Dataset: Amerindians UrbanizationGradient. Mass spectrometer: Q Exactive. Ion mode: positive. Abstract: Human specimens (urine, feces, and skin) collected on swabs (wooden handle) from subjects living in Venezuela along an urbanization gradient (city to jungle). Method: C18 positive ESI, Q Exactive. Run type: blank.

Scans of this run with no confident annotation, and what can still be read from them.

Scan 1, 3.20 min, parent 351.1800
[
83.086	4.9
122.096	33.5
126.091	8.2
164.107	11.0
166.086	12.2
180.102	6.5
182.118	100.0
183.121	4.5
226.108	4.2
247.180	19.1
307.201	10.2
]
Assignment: Tentative composition C17H28NaO6+. This spectrum alone may not be enough to confirm it. Much of the strong signal is not assigned to this ion.

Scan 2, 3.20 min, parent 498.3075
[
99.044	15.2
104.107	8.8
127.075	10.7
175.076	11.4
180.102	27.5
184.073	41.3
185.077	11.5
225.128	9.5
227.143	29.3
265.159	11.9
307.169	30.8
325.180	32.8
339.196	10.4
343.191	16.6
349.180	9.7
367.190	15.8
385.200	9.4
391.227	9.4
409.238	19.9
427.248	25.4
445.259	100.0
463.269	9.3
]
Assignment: Fragments with one fitting formula: 104.107 C5H14NO+. No formula scored well. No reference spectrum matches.

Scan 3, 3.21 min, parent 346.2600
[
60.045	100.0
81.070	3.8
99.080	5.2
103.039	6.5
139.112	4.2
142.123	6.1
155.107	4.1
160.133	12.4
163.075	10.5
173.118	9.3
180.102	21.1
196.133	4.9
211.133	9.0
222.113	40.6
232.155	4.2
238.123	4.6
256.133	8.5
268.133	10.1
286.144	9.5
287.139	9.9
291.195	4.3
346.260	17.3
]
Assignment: Ion C18H36NO5+, likely [M+H]+ of C18H35NO5; structure open.
Peak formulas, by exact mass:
- 60.045 = C2H6NO+
- 99.080 = C6H11O+
- 103.039 = C4H7O3+
- 139.112 = C9H15O+
- 142.123 = C8H16NO+
- 155.107 = C9H15O2+
- 160.133 = C8H18NO2+
- 163.075 = C10H11O2+
- 173.118 = C9H17O3+
- 180.102 = C10H14NO2+
- 232.155 = C11H22NO4+
- 346.260 = C18H36NO5+ (precursor)
